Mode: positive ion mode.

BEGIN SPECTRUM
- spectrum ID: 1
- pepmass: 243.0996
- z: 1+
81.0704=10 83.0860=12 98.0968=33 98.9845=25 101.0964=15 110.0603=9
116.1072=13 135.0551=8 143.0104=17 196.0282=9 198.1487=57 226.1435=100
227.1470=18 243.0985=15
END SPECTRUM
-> Best ion formula, uncertain: C8H20O6P+. This scan alone may not settle the call. Much of the strong signal is not assigned to this ion. tR 94 s.

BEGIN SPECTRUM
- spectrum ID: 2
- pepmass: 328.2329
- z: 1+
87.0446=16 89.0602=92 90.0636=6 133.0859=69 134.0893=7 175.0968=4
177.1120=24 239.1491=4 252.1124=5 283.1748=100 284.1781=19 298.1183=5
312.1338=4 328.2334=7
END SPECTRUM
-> Tentatively CCOCCOCCOCCOCCOCCOCCO (C14H30O7, [M+NH4]+). Likely class: Organooxygen compounds. Confidence 0.61. tR 98 s.
Peak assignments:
  87.0446: C4H7O2+
  89.0602: C4H9O2+
  133.0859: C6H13O3+
  175.0968: C8H15O4+
  177.1120: C8H17O4+
  239.1491: C10H23O6+ (C4H11NO lost)
  283.1748: C12H27O7+ (C2H7N lost)
  328.2334: C14H34NO7+ (precursor)
Structure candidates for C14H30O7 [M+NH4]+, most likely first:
  CCOCCOCCOCCOCCOCCOCCO 61%
  other 39%

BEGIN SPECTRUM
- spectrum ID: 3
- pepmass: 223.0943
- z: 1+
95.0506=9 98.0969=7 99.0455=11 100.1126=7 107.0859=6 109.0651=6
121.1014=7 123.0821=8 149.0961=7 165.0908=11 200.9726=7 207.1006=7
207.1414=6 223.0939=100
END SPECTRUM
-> Ion formula C10H16NaO4+; adduct and structure open. This scan alone may not settle the call. tR 99 s.

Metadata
Organism listed for the study: Bike
Instrument: Q Exactive
Study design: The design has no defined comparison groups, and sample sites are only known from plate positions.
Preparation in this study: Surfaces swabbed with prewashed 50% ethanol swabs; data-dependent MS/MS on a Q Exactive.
Extract: 50% ethanol swab
Material: swab of bike, helmet or lock surface
Setting: bike and helmet surfaces
Study: Wide MS Course Human Habitat Group 1
